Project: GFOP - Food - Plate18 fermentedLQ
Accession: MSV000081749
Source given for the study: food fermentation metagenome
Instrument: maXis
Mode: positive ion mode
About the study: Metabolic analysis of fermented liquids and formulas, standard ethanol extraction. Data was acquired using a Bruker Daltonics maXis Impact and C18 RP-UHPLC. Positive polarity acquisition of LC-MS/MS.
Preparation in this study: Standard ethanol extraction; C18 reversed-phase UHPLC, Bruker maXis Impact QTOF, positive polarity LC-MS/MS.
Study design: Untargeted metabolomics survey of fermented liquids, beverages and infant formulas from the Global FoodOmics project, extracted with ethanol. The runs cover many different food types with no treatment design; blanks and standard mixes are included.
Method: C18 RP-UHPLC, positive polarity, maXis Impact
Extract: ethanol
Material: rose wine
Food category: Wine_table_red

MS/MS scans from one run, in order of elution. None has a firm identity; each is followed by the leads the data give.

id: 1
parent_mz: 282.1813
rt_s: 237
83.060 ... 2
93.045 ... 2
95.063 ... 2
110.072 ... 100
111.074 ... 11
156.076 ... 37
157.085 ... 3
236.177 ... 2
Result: [M+H]+ of C14H23N3O3; probably 3-(1H-imidazol-5-yl)-2-(octanoylamino)propanoic acid, CCCCCCCC(=O)NC(Cc1cnc[nH]1)C(=O)O or a near isomer. Confidence 0.90.
Ranked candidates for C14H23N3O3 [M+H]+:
  3-(1H-imidazol-5-yl)-2-(octanoylamino)propanoic acid, CCCCCCCC(=O)NC(Cc1cnc[nH]1)C(=O)O (0.18)
  not listed (0.82)
Peak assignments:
  110.072 = C5H8N3+
  156.076 = C6H10N3O2+

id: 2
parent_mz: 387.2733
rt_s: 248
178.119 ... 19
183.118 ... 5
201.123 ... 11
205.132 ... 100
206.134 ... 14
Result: Best ion formula, uncertain: C20H36N4NaO2+. Confidence 0.78.
Peak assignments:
  201.123 = C10H16N3Na+•
  205.132 = C10H18N2NaO+

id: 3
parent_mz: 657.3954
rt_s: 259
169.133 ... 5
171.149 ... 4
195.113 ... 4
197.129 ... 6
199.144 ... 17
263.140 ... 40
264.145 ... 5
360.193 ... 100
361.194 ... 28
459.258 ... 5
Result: [M+H]+ of C34H52N6O7; probably CC(C)C(N)C(=O)NC(C(=O)NC(C(=O)N1CCCC1C(=O)N1CCCC1C(=O)NC(Cc1ccccc1)C(=O)O)C(C)C)C(C)C or a near isomer. Confidence 0.72.
Ranked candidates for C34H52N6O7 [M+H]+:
  CC(C)C(N)C(=O)NC(C(=O)NC(C(=O)N1CCCC1C(=O)N1CCCC1C(=O)NC(Cc1ccccc1)C(=O)O)C(C)C)C(C)C (0.72)
  not listed (0.28)
Peak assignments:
  197.129 = C10H17N2O2+
  199.144 = C10H19N2O2+
  263.140 = C14H19N2O3+
  360.193 = C19H26N3O4+
  459.258 = C19H35N6O7+

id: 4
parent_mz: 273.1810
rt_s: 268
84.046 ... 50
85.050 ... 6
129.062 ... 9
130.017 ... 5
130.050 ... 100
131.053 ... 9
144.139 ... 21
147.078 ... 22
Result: Neutral losses: C5H7NO3 to 144.139. Fragments with one fitting formula: 144.139 C8H18NO+, 130.050 C5H8NO3+.

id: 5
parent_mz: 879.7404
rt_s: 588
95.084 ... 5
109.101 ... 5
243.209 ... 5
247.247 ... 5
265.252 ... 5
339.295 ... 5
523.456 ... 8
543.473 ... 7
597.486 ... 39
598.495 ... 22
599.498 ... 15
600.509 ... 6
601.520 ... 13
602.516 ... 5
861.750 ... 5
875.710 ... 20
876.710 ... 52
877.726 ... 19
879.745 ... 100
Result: Best ion formula, uncertain: C57H99O6+. A better scan would help confirm this.

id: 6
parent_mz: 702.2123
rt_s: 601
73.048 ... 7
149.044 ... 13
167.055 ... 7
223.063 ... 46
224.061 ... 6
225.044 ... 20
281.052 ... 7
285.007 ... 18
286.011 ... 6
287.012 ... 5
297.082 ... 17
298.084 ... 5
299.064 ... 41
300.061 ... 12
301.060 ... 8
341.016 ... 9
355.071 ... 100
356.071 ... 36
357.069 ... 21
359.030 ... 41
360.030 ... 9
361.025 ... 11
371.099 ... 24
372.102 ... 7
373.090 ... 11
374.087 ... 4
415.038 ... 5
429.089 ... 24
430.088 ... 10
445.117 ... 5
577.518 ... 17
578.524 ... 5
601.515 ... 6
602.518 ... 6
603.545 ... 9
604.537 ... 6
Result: Likely siloxane background ion. Confidence 0.95.

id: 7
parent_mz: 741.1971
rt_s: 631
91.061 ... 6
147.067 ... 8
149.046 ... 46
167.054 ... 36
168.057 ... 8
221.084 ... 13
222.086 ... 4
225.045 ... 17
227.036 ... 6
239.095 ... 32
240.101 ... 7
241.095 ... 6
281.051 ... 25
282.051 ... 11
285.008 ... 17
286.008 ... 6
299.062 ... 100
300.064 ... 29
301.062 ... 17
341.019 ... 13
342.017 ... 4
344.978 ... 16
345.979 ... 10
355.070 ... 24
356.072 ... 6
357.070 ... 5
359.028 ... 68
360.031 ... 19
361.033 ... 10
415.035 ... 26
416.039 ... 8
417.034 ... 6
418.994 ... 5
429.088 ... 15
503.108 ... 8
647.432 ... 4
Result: Fragments with one fitting formula: 149.046 C6H5N4O+, 147.067 C7H7N4+.

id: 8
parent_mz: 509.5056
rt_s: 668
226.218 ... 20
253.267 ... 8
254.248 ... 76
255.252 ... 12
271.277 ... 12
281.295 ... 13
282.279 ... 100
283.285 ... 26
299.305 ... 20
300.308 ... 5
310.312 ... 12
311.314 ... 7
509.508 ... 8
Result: Tentatively N-[2-(tetradecanoylamino)ethyl]hexadecanamide, CCCCCCCCCCCCCCCC(=O)NCCNC(=O)CCCCCCCCCCCCC or a related isomer (C32H64N2O2, [M+H]+). Confidence 0.50.
Ranked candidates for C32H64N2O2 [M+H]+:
  N-[2-(tetradecanoylamino)ethyl]hexadecanamide, CCCCCCCCCCCCCCCC(=O)NCCNC(=O)CCCCCCCCCCCCC (0.50)
  not listed (0.50)
Peak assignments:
  254.248 = C16H32NO+
  281.295 = C18H37N2+
  282.279 = C18H36NO+
  509.508 = C32H65N2O2+ (precursor)

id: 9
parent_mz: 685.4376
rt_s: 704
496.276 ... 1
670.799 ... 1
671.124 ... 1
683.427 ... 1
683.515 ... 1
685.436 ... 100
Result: Best ion formula, uncertain: C42H63NaO4P+. Another ion of the same compound would help confirm this.

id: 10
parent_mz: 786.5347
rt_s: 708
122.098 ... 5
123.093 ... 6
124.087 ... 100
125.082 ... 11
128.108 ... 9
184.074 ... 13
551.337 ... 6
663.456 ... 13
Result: Fragments with one fitting formula: 125.082 C5H9N4+, 124.087 C6H10N3+.
